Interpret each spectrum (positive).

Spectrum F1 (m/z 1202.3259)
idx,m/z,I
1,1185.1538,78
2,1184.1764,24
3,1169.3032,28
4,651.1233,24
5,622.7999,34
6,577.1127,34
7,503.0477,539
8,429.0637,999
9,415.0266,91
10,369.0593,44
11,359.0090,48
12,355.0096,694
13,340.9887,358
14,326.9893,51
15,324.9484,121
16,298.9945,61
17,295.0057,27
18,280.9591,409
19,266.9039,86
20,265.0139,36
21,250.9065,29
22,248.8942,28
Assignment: Reads as siloxane background ion. A better scan would help confirm this. Estimated probability 0.93. It comes off at 69.6 min.

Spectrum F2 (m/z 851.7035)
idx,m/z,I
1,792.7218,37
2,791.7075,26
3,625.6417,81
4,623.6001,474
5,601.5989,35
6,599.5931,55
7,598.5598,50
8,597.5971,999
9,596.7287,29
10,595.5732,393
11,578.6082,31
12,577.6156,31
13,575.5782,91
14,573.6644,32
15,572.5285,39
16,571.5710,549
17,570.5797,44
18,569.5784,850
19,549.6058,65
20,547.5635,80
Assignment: The ion is C53H96NaO6+. A better scan would help confirm this. It comes off at 69.9 min.

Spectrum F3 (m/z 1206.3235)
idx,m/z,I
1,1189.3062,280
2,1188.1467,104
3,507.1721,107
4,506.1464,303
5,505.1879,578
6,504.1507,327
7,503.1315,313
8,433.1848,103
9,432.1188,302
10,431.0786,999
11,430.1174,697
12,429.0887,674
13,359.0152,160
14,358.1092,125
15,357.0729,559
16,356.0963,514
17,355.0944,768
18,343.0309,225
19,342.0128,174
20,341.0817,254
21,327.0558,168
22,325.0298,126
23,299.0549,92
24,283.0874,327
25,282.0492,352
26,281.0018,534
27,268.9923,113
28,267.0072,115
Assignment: Reads as siloxane background ion. A better scan would help confirm this. Estimated probability 0.93. It comes off at 69.6 min.

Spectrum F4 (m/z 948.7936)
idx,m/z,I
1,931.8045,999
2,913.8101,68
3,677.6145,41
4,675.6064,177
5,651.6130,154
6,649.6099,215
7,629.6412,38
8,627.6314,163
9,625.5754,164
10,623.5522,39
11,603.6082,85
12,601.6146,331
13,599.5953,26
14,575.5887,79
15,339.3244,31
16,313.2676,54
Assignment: Tentative composition C61H106NO6+. Likely class: Glycerolipids. Estimated probability 0.82. It comes off at 70.0 min.
Fragment ions: 625.5754 C39H77O5+; 627.6314 C43H81NO+•; 649.6099 C42H81O4+; 675.6064 C47H79O2+

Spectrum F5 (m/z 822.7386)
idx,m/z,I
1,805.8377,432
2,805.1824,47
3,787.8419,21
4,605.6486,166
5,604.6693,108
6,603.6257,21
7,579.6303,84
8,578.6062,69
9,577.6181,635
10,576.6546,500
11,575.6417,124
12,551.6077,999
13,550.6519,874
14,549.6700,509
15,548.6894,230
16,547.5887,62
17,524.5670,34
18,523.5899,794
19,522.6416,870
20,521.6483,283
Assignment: Tentative composition C51H98NO6+. What was isolated is the M+2 isotope of that ion. It comes off at 69.7 min.

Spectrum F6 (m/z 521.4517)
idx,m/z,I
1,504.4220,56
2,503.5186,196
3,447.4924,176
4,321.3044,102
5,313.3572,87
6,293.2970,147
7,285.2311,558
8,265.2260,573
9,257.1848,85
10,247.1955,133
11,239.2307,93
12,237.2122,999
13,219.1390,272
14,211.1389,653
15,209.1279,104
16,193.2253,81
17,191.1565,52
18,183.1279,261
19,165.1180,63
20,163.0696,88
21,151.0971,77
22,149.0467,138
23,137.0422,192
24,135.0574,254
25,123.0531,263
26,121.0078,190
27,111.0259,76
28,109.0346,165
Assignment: The ion is C33H61O4+. A better scan would help confirm this. It comes off at 69.7 min.

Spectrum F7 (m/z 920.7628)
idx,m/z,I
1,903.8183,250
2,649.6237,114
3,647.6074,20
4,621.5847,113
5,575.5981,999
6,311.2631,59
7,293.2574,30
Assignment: Tentative composition C59H102NO6+. Estimated probability 0.83. It comes off at 69.5 min.
Fragment ions: 621.5847 C43H75NO+•; 649.6237 C46H81O+

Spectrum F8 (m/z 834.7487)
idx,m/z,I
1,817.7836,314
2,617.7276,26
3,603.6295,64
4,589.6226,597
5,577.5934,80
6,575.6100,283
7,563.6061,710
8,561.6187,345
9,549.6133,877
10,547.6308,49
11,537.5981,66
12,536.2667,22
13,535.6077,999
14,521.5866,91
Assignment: The ion is C52H100NO6+. A better scan would help confirm this. It comes off at 70.1 min.

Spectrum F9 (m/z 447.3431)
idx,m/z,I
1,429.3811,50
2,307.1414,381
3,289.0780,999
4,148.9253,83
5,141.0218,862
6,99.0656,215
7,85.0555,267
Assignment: Tentative composition C28H47O4+. A better scan would help confirm this. Some main peaks are unassigned, so the spectrum may be mixed. It comes off at 69.7 min.

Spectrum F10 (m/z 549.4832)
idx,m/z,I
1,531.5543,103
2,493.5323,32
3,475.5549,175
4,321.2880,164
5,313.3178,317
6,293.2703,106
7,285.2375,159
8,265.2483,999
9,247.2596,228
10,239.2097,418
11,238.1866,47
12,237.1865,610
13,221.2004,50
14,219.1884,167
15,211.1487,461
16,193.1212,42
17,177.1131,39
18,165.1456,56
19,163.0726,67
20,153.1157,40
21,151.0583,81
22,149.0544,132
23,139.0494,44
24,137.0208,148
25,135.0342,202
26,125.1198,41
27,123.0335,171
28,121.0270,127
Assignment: The ion is C35H65O4+. A better scan would help confirm this. It comes off at 69.7 min.

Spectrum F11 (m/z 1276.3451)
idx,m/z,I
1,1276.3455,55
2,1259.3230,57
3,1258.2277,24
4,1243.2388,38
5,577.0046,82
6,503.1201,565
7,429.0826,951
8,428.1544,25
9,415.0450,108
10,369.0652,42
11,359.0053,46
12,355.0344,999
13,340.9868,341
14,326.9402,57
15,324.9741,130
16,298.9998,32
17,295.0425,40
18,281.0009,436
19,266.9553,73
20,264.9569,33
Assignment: Reads as siloxane background ion. A better scan would help confirm this. Estimated probability 0.93. It comes off at 70.0 min.

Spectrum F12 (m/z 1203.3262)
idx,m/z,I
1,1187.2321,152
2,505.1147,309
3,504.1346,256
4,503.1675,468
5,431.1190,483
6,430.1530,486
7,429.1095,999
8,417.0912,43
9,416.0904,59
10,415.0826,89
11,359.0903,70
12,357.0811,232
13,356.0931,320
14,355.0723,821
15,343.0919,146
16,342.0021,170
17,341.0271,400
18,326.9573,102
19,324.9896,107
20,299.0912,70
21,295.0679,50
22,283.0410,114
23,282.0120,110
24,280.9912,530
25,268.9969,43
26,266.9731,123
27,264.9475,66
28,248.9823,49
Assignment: Reads as siloxane background ion. A better scan would help confirm this. Estimated probability 0.93. It comes off at 69.5 min.

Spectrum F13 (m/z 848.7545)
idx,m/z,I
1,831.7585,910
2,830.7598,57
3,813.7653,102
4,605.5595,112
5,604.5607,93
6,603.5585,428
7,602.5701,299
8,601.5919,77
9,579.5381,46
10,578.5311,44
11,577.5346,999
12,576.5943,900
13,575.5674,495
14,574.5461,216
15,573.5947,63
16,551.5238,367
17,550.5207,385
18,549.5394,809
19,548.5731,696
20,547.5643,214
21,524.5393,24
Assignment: Tentative composition C53H100NO6+. What was isolated is the M+2 isotope of that ion. It comes off at 69.8 min.

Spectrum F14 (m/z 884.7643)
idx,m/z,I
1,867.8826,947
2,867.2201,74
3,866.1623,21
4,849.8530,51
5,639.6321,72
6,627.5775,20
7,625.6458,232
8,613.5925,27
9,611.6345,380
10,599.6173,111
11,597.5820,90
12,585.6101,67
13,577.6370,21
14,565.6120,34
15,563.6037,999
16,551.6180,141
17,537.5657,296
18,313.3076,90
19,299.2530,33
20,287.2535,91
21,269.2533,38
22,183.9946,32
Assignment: Tentative composition C56H102NO6+. It comes off at 70.1 min.

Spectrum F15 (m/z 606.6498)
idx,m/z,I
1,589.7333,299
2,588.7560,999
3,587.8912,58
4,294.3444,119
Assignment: Reads as inorganic or metal-containing ion. A better scan would help confirm this. Estimated probability 0.78. It comes off at 70.1 min.

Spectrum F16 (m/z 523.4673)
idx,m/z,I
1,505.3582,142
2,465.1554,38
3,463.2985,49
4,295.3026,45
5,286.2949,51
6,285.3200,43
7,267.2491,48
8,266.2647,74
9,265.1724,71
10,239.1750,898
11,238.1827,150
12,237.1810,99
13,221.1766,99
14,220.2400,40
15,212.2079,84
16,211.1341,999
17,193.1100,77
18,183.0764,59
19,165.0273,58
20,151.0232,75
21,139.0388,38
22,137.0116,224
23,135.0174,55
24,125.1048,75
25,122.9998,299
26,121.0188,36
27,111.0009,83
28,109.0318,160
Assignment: The ion is C33H63O4+. A better scan would help confirm this. It comes off at 69.7 min.

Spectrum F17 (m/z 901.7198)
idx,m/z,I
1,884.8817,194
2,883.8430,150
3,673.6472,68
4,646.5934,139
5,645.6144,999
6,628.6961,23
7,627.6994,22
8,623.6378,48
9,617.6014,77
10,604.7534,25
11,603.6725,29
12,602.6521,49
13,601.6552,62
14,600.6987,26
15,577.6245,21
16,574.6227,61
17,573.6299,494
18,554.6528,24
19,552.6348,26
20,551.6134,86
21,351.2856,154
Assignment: Tentative composition C57H98NaO6+. It comes off at 70.2 min.
Fragment ions: 351.2856 C20H40NaO3+; 573.6299 C41H81+; 617.6014 C45H77+

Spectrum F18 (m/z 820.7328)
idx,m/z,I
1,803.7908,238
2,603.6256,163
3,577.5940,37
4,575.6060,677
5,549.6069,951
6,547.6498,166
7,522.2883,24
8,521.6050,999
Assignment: Tentative composition C51H98NO6+. It comes off at 69.6 min.

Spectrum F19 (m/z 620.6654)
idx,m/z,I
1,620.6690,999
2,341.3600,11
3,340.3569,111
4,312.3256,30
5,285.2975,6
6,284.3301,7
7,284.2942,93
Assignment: Tentative composition C42H86NO+. Estimated probability 0.67. It comes off at 69.5 min.
Candidates for C42H85NO [M+H]+, with the chance of each: N-icosyldocosanamide, CCCCCCCCCCCCCCCCCCCCCC(=O)NCCCCCCCCCCCCCCCCCCCC 0.30; N-docosylicosanamide, CCCCCCCCCCCCCCCCCCCCCCNC(=O)CCCCCCCCCCCCCCCCCCC 0.12; N-tetracosyloctadecanamide, CCCCCCCCCCCCCCCCCCCCCCCCNC(=O)CCCCCCCCCCCCCCCCC 0.06; none of these 0.52
Fragment ions: 284.2942 C18H38NO+; 284.3301 C19H42N+; 312.3256 C20H42NO+; 340.3569 C22H46NO+; 620.6690 C42H86NO+ precursor

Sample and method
Species: Homo sapiens
MS platform: LTQ Orbitrap Velos
Preparation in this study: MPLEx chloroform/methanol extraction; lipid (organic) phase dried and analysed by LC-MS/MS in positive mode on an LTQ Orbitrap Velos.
Run details: material: Calu-3 2B4 cells; treatment: MERS-CoV delta35 mutant infection; method: lipidomics, positive mode; time: 0 hours
Dataset: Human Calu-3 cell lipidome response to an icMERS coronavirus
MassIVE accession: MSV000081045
